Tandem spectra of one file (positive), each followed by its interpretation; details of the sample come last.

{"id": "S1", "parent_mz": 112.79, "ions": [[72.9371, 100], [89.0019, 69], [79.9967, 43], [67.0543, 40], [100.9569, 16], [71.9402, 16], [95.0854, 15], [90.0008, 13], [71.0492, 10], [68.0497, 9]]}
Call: No confident formula. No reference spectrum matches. RT 872 s.

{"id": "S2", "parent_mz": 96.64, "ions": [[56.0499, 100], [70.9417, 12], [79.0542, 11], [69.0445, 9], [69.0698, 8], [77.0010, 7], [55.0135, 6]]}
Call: No confident formula. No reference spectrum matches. RT 872 s.

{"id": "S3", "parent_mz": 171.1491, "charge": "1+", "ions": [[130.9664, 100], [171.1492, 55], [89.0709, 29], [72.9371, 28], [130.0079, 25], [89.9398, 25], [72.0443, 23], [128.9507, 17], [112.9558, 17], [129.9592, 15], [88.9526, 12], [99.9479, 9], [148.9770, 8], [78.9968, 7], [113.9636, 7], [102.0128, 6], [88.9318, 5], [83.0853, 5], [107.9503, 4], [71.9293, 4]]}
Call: Low-mass fragments fit 89.0709 C3H9N2O+, 72.0443 C3H6NO+. No confident formula. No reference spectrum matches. RT 872 s.

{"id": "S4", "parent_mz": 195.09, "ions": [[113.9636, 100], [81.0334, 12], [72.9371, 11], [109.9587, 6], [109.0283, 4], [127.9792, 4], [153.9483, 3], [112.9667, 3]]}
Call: Likely calcium adduct ion: CaC7H18NONa+. (p = 0.54). RT 875 s.

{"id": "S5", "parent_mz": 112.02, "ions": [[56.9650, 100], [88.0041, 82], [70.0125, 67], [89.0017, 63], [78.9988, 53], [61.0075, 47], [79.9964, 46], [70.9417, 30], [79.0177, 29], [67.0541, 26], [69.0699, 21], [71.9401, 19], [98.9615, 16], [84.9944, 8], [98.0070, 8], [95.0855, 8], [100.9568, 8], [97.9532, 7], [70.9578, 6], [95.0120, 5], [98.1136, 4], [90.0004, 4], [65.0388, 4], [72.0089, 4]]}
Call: No confident formula. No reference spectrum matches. RT 877 s.

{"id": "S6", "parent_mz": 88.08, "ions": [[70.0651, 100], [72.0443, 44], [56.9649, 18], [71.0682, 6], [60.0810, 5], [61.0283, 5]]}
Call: No confident formula. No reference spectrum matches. RT 883 s.

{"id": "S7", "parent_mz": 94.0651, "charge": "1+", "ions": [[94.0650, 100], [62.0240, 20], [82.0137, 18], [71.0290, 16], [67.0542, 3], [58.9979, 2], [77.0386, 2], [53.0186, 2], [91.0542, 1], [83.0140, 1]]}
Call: Low-mass fragments fit 77.0386 C6H5+, 67.0542 C5H7+. No confident formula. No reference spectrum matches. RT 891 s.

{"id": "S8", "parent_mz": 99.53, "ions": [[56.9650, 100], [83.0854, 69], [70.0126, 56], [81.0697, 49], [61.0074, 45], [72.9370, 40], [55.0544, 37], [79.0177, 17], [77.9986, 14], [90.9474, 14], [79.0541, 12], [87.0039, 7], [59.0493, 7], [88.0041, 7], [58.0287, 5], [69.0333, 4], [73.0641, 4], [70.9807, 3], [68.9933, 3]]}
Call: No confident formula. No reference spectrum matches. RT 900 s.

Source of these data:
Organisms in the study include: Bacteria, Fungi
Instrument: Q Exactive Plus
Sample metadata: extract: 50% methanol soak; method: reverse phase LC-MS/MS, Q Exactive Plus; material: wood shavings extract
Project: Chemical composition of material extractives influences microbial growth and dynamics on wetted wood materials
Tags: metabolomics, built environment, wood
